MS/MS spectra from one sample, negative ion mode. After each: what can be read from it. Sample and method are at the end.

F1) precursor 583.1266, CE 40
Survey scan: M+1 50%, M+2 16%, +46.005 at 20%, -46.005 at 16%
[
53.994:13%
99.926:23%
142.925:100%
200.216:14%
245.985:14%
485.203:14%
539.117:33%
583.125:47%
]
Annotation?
Reads as inorganic or metal-containing ion. Observed at 760 s.

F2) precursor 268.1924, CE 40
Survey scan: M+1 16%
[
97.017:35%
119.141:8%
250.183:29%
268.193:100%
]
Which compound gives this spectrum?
Ion formula C15H26NO3-; adduct and structure open. This scan alone may not settle the call. Observed at 760 s.

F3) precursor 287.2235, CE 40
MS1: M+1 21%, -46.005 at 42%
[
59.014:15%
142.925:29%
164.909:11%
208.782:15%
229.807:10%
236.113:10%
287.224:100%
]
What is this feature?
Best ion formula, uncertain: C16H31O4-. This scan alone may not settle the call. Observed at 760 s.

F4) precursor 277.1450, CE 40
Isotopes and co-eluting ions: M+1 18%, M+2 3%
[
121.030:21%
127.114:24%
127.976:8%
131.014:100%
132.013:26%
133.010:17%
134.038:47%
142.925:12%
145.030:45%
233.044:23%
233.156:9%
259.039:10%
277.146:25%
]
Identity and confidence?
Likely formula C16H22O4 ([M-H]-, ion C16H21O4-). Likely class: Benzene and substituted derivatives. Observed at 757 s.
Possible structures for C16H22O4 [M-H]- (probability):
  Octyl hydrogen phthalate, CCCCCCCCOC(=O)c1ccccc1C(=O)O, p=25%
  MEHP, CCCCC(CC)COC(=O)c1ccccc1C(=O)O, p=13%
  not listed, p=62%

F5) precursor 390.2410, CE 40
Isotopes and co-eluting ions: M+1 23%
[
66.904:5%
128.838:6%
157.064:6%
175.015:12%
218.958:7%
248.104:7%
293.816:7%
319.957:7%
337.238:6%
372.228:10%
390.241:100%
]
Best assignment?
Best ion formula, uncertain: C21H32N3O4-. This scan alone may not settle the call. Observed at 759 s.

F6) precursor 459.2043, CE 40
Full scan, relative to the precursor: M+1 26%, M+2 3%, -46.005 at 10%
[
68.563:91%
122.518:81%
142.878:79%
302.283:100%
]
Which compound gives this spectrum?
Best ion formula, uncertain: C25H31O8-. This scan alone may not settle the call. Much of the strong signal is not assigned to this ion. Observed at 760 s.

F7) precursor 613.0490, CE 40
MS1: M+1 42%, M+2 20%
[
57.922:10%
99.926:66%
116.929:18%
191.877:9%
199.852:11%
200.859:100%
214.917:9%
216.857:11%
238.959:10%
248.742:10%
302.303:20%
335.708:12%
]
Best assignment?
Reads as inorganic or metal-containing ion. Observed at 760 s.

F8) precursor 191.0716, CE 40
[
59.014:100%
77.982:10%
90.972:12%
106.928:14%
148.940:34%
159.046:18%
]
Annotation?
Precursor loses CH4O to 159.046. Observed at 760 s.

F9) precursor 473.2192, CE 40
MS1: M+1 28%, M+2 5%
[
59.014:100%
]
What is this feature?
Best ion formula, uncertain: C26H33O8-. Observed at 758 s.
Possible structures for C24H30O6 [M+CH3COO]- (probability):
  CC(=O)OCC(=O)C1(O)C(C)CC2C3CCC4=CC(=O)C=CC4(C)C3C(=O)CC21C, p=11%
  not listed, p=89%

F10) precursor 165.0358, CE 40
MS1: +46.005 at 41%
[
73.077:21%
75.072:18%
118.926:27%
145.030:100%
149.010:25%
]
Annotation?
Precursor loses HF to 145.030. Observed at 755 s.

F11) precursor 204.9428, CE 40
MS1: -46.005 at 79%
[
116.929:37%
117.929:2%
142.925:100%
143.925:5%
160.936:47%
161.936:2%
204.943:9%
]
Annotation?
Reads as inorganic or metal-containing ion. Observed at 757 s.

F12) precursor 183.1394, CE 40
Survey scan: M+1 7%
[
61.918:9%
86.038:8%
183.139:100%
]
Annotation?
Best ion formula, uncertain: C11H19O2-. This scan alone may not settle the call. Observed at 759 s.

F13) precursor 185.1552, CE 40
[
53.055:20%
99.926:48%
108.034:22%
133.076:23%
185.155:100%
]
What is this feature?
Likely formula C11H22O2 ([M-H]-, ion C11H21O2-). Observed at 754 s.

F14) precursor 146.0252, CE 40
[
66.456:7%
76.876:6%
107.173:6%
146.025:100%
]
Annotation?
Best ion formula, uncertain: C8H4NO2-. This scan alone may not settle the call. Observed at 761 s.

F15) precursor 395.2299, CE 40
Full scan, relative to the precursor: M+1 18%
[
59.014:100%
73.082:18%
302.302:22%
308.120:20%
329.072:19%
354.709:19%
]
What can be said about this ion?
Best ion formula, uncertain: C18H35O9-. This scan alone may not settle the call. Observed at 762 s.

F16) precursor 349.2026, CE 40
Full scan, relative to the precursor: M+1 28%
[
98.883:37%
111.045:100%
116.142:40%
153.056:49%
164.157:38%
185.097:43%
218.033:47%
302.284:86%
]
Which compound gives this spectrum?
Best ion formula, uncertain: C20H29O5-. This scan alone may not settle the call. Observed at 761 s.

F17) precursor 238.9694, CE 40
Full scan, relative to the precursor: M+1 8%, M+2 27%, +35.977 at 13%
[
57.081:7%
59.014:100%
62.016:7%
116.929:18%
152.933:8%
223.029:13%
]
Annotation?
Ranked ion formulas (unconfirmed): C6H7O6S2- (score 0.35, explains 60%). Observed at 759 s.

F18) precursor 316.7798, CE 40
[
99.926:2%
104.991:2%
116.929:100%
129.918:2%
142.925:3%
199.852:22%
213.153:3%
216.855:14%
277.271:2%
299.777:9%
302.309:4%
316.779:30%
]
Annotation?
Reads as inorganic or metal-containing ion. Observed at 754 s.

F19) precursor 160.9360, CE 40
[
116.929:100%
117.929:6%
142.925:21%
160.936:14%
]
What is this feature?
Reads as inorganic or metal-containing ion. Observed at 762 s.

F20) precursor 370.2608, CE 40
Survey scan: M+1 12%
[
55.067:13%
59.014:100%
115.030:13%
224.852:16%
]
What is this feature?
Best ion formula, uncertain: C20H36NO5-. Observed at 754 s.

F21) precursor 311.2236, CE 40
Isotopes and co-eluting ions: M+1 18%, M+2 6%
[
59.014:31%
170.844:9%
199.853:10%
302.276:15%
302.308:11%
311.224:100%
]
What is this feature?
Best ion formula, uncertain: C18H31O4-. Observed at 759 s.

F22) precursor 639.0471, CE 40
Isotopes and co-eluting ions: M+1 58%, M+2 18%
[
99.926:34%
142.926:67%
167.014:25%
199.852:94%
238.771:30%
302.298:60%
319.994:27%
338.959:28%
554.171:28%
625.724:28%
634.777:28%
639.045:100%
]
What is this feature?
Reads as inorganic or metal-containing ion. Observed at 761 s.

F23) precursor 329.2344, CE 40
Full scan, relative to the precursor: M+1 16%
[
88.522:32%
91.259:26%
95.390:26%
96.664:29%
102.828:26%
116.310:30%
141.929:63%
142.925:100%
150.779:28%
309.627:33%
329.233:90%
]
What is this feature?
Best ion formula, uncertain: C18H33O5-. This scan alone may not settle the call. Much of the strong signal is not assigned to this ion. Observed at 756 s.

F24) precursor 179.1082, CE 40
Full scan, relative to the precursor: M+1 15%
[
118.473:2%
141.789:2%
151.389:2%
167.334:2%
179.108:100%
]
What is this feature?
Ion formula C11H15O2-; adduct and structure open. This scan alone may not settle the call. Observed at 761 s.

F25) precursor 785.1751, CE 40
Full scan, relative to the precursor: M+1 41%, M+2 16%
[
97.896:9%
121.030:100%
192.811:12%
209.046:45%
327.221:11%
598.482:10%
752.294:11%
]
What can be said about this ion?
[M-H]- of C40H34O17; best candidate, uncertain: O=C(O)c1ccc(C(=O)OCCOC(=O)c2ccc(C(=O)OCCOC(=O)c3ccc(C(=O)OCCOC(=O)c4ccc(C(=O)OCCO)cc4)cc3)cc2)cc1. This scan alone may not settle the call. Observed at 756 s.
Possible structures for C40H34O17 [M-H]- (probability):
  O=C(O)c1ccc(C(=O)OCCOC(=O)c2ccc(C(=O)OCCOC(=O)c3ccc(C(=O)OCCOC(=O)c4ccc(C(=O)OCCO)cc4)cc3)cc2)cc1, p=61%
  not listed, p=39%

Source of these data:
Species: Mus musculus
Acquired on: Thermo Q Exactive HF hybrid Orbitrap
Preparation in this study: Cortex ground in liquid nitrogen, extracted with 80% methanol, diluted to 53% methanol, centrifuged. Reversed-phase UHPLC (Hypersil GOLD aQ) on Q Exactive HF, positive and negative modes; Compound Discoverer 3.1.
Strain: FVB129 (wild-type control for FMR1)
Material: anterior cingulate cortex
Genotype: wild type
Sample: chromatography: Reversed phase; Thermo Hypersil GOLD aQ (100 x 2.1mm,1.9um); treatment: WT
Study: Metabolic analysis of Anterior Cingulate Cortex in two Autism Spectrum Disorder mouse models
